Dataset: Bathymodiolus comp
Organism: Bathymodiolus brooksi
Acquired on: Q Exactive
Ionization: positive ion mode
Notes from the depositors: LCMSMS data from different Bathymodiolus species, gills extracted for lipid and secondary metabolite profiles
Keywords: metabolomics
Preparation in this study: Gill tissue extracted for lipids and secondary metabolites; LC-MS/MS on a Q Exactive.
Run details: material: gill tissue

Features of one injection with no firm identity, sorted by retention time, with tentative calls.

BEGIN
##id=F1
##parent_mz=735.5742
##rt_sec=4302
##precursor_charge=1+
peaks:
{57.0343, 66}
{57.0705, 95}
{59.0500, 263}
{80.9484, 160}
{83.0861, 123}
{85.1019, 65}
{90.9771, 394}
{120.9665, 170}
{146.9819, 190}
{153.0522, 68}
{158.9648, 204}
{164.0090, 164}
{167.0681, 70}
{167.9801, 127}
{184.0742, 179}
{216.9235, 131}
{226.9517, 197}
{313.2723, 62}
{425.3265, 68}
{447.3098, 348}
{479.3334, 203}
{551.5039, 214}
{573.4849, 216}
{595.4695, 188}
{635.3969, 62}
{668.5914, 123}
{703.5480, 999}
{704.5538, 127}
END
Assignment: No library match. Formula: undetermined. Small ions: 85.1019 C6H13+, 83.0861 C6H11+, 57.0705 C4H9+.

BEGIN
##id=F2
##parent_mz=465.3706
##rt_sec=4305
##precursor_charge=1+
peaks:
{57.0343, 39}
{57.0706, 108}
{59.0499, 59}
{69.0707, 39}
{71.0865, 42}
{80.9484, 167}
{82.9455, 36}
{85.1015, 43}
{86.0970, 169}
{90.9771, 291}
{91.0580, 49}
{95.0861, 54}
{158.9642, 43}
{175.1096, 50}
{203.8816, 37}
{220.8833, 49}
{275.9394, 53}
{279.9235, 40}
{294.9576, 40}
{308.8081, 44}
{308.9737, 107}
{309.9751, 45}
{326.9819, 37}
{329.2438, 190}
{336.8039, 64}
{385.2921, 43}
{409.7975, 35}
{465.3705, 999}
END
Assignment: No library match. Formula: undetermined. Small ions: 95.0861 C7H11+, 86.0970 C5H12N+, 85.1015 C6H13+.

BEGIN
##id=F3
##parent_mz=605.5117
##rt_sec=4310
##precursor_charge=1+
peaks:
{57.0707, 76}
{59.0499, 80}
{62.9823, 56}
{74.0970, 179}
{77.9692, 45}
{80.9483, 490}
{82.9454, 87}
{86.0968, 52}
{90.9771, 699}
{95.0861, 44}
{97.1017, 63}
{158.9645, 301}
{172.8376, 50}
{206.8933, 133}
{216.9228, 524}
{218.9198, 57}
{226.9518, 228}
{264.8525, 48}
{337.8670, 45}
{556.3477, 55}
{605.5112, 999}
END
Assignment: Likely inorganic or metal-containing ion.

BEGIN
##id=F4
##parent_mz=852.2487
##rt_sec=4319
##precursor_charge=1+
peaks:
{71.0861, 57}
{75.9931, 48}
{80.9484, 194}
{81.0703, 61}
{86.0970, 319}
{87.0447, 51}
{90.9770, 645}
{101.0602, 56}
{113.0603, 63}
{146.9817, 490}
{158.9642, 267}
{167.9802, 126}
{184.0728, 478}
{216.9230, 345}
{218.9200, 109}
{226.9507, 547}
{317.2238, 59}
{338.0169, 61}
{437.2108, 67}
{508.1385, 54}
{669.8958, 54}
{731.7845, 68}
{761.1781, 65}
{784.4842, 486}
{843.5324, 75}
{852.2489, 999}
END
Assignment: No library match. Formula: undetermined. Small ions: 113.0603 C6H9O2+, 101.0602 C5H9O2+, 87.0447 C4H7O2+, 86.0970 C5H12N+, 81.0703 C6H9+, 71.0861 C5H11+.

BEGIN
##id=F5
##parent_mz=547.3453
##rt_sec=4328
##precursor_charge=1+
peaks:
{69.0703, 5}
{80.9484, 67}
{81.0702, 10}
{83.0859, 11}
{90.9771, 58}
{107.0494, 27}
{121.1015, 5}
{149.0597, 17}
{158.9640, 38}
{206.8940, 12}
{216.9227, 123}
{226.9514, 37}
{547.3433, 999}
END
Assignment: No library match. Formula: undetermined. Small ions: 107.0494 C7H7O+, 83.0859 C6H11+, 81.0702 C6H9+.

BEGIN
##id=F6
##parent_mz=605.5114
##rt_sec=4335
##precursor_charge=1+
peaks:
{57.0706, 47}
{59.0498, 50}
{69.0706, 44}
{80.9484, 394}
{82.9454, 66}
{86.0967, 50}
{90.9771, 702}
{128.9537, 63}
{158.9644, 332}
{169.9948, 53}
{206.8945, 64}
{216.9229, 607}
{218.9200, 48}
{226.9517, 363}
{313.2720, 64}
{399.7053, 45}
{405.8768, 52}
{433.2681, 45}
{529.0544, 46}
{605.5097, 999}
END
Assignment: Likely inorganic or metal-containing ion.

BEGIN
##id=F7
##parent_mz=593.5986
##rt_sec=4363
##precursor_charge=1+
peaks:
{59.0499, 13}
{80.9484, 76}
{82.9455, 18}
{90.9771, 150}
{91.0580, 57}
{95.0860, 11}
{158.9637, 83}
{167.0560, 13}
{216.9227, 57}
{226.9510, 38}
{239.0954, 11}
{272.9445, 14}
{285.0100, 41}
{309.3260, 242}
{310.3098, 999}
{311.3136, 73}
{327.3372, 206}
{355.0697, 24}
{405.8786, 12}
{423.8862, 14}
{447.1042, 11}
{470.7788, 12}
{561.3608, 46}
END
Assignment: Best ion formula, uncertain: C38H77N2O2+. This spectrum alone may not be enough to confirm it.

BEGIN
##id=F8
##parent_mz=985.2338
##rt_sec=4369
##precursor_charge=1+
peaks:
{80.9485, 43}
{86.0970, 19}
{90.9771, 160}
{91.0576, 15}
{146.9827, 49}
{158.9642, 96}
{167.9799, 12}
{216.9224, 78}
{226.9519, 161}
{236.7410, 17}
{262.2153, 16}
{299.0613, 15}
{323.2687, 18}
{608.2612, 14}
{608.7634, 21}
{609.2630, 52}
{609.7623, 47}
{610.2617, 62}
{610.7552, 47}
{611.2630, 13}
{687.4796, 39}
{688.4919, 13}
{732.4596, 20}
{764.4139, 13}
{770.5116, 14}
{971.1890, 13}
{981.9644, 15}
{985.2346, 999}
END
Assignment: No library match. Formula: undetermined. Small ions: 86.0970 C5H12N+.

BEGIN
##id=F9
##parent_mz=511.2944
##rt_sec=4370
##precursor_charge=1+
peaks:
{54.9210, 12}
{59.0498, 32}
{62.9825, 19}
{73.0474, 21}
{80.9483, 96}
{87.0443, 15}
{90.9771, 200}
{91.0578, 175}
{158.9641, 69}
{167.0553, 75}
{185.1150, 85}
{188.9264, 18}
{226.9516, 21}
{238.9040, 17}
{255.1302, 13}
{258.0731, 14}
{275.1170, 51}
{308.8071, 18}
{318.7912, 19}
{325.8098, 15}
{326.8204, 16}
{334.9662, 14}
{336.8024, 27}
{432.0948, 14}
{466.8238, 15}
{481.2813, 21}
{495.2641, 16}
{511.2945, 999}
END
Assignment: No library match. Formula: undetermined. Small ions: 87.0443 C4H7O2+, 59.0498 C3H7O+.

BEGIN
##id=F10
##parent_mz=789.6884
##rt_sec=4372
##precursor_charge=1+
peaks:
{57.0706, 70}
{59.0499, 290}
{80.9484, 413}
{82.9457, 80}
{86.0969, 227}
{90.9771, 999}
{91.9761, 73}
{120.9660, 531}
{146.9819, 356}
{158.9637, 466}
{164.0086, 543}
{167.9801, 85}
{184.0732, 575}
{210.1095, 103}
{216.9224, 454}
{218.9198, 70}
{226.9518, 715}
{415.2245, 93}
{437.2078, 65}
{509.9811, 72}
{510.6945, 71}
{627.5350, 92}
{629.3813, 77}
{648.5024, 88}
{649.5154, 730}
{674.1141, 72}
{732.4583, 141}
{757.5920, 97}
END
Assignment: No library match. Formula: undetermined. Small ions: 86.0969 C5H12N+.

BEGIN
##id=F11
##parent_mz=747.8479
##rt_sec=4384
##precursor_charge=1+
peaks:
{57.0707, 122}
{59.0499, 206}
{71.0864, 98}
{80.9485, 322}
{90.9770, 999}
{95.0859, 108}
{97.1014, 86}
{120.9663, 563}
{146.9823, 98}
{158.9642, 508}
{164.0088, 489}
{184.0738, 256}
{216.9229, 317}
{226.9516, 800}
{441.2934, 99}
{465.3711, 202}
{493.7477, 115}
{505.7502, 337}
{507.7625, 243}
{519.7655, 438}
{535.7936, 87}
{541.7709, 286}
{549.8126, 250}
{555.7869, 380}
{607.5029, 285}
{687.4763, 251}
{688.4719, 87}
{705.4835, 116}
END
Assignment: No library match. Formula: undetermined. Small ions: 97.1014 C7H13+, 95.0859 C7H11+.

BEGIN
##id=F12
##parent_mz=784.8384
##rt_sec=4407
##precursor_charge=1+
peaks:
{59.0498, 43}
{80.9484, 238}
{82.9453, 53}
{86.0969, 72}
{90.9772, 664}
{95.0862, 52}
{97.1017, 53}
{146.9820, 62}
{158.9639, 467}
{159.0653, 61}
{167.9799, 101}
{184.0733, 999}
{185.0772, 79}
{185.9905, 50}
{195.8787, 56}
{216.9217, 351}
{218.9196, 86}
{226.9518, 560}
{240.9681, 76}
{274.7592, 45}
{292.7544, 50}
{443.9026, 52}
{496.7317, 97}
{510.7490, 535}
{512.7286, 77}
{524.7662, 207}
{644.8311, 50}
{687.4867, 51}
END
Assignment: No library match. Formula: undetermined. Small ions: 97.1017 C7H13+, 95.0862 C7H11+, 86.0969 C5H12N+.

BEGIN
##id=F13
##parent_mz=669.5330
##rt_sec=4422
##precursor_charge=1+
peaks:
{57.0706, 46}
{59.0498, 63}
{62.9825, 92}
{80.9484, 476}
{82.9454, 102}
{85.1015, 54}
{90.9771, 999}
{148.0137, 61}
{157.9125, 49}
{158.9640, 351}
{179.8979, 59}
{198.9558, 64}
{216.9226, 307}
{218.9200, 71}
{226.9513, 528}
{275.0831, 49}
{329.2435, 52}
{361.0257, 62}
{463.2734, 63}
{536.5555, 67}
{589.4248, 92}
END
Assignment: Likely inorganic or metal-containing ion.

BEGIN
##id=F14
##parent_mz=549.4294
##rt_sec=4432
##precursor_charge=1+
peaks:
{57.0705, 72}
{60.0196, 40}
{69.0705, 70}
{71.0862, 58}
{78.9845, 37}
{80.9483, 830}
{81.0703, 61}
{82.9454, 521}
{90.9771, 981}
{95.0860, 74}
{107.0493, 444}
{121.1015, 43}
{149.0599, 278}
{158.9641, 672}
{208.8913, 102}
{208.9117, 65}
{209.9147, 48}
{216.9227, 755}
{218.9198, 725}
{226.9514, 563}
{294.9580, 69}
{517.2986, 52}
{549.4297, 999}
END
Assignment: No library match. Formula: undetermined. Small ions: 107.0493 C7H7O+, 95.0860 C7H11+, 81.0703 C6H9+, 71.0862 C5H11+, 69.0705 C5H9+, 57.0705 C4H9+.

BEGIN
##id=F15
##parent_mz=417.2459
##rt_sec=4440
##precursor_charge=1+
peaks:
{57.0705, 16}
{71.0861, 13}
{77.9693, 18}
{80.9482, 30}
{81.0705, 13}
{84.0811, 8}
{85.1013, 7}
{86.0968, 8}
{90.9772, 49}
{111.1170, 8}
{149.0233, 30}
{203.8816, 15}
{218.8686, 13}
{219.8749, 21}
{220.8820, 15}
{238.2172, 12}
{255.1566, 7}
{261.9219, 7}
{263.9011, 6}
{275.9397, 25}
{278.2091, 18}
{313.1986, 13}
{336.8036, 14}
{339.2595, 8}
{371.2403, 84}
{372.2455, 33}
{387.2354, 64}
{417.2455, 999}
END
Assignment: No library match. Formula: undetermined. Small ions: 149.0233 C8H5O3+, 111.1170 C8H15+, 86.0968 C5H12N+, 85.1013 C6H13+, 84.0811 C5H10N+, 81.0705 C6H9+, 71.0861 C5H11+, 57.0705 C4H9+.

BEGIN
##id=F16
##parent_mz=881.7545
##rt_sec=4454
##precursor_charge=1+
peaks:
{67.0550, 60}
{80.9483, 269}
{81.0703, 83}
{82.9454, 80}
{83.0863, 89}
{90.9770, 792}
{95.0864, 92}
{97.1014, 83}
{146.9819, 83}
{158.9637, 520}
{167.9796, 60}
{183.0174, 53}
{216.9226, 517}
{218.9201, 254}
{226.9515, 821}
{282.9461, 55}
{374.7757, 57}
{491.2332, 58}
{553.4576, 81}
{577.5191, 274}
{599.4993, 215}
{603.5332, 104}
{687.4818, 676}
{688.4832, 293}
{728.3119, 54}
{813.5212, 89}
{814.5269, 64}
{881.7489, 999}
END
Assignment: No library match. Formula: undetermined. Small ions: 97.1014 C7H13+, 81.0703 C6H9+.

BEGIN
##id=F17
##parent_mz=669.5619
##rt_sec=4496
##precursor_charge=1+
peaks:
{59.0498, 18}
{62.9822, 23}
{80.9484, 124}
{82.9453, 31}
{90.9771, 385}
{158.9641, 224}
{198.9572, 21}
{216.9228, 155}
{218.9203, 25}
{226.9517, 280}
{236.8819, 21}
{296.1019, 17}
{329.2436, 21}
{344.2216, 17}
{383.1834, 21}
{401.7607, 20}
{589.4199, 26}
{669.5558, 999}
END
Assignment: Likely inorganic or metal-containing ion.

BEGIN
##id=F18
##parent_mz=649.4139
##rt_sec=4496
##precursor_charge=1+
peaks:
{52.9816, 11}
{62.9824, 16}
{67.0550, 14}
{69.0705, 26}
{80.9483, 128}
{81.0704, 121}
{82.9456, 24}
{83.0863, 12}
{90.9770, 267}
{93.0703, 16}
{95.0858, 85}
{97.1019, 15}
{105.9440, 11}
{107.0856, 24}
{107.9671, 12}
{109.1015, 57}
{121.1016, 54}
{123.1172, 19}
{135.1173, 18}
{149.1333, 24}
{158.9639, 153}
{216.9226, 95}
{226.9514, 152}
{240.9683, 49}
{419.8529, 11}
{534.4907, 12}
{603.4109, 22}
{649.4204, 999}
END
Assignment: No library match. Formula: undetermined. Small ions: 149.1333 C11H17+, 135.1173 C10H15+, 123.1172 C9H15+, 121.1016 C9H13+, 109.1015 C8H13+, 107.0856 C8H11+, 97.1019 C7H13+, 95.0858 C7H11+, 93.0703 C7H9+, 81.0704 C6H9+, 69.0705 C5H9+.

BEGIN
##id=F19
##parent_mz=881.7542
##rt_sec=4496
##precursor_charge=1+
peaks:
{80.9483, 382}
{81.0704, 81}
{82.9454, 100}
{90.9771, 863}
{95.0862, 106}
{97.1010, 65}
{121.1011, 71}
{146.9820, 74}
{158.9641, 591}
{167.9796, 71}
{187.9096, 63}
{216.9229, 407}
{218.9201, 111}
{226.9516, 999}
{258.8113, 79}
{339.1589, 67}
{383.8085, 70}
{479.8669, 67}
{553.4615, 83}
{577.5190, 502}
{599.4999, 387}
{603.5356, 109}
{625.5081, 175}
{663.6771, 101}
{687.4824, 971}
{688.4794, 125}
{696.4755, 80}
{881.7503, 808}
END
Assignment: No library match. Formula: undetermined. Small ions: 121.1011 C9H13+, 95.0862 C7H11+, 81.0704 C6H9+.
